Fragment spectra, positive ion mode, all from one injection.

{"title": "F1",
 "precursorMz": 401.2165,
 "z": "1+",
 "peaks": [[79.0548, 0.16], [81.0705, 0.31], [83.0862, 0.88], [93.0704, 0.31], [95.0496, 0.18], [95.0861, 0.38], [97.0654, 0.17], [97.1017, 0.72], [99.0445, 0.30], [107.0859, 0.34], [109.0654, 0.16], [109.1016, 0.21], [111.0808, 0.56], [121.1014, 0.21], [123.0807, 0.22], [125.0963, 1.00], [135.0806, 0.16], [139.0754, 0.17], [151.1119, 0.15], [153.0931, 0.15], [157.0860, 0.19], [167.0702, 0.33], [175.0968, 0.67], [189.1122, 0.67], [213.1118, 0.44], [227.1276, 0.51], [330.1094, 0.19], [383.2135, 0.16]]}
Ranked ion formulas (unconfirmed): C20H33O8+ 0.77. Top candidate: [M+H]+ of C20H32O8. If C20H33O8+: fragments: 227.1276 C12H19O4+, 213.1118 C11H17O4+, 189.1122 C9H17O4+, 175.0968 C8H15O4+, 167.0702 C9H11O3+, 157.0860 C8H13O3+, 151.1119 C10H15O+, 139.0754 C8H11O2+, 135.0806 C9H11O+, 123.0807 C8H11O+, 121.1014 C9H13+, 111.0808 C7H11O+, 109.1016 C8H13+, 109.0654 C7H9O+, 107.0859 C8H11+, 99.0445 C5H7O2+, 97.1017 C7H13+, 97.0654 C6H9O+, 95.0861 C7H11+, 95.0496 C6H7O+, 93.0704 C7H9+, 83.0862 C6H11+, 81.0705 C6H9+, 79.0548 C6H7+. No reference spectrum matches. Retention 3.9 min.

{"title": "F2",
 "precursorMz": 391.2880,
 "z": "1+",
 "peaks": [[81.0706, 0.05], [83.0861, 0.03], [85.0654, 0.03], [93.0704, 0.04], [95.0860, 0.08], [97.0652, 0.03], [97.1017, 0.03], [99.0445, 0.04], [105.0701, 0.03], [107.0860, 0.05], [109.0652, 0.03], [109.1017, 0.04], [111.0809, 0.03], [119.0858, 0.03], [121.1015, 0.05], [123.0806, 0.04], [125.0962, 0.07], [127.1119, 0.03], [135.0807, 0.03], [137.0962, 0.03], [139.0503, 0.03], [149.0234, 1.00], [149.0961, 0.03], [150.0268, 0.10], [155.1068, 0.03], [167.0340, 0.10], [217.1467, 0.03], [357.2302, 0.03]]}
Fragments with one fitting formula: 95.0860 C7H11+. Ranked ion formulas (unconfirmed): C21H43O4S+ 0.31. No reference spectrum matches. Retention 3.9 min.

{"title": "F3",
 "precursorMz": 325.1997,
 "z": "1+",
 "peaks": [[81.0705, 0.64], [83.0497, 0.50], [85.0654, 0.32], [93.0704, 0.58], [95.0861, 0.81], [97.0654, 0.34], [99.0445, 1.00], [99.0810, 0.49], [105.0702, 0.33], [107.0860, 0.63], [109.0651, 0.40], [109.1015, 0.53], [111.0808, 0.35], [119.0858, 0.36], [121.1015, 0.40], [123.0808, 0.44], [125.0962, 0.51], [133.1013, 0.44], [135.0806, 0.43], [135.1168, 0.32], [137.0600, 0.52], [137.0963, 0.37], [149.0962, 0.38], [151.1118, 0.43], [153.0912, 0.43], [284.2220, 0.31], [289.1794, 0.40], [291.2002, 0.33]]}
Ion C18H29O5+, likely [M+H]+ of C18H28O5; structure open. Retention 3.9 min.
Fragment ions: 81.0705 C6H9+; 83.0497 C5H7O+; 85.0654 C5H9O+; 93.0704 C7H9+; 95.0861 C7H11+; 97.0654 C6H9O+; 99.0445 C5H7O2+; 99.0810 C6H11O+; 105.0702 C8H9+; 107.0860 C8H11+; 109.0651 C7H9O+; 109.1015 C8H13+; 111.0808 C7H11O+; 119.0858 C9H11+; 121.1015 C9H13+; 123.0808 C8H11O+; 133.1013 C10H13+; 135.0806 C9H11O+; 135.1168 C10H15+; 137.0600 C8H9O2+; 137.0963 C9H13O+; 149.0962 C10H13O+; 151.1118 C10H15O+; 153.0912 C9H13O2+; 289.1794 C18H25O3+ loss of 2 H2O
Chance of each structure for C18H28O5 [M+H]+: Hymeglusin, CC(=CC(=O)O)C=C(C)CC(C)CCCCC1OC(=O)C1CO: 0.09; CC12CC3OCCCC3OC1CC1OC3CCCOC3CC1O2: 0.05; not listed: 0.86

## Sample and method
Organism or sample type: Homo sapiens
MS platform: Q Exactive
Preparation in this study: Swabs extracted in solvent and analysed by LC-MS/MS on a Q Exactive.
Material: skin swab
Area: left
Study: MS Group 3 through 3
Keywords: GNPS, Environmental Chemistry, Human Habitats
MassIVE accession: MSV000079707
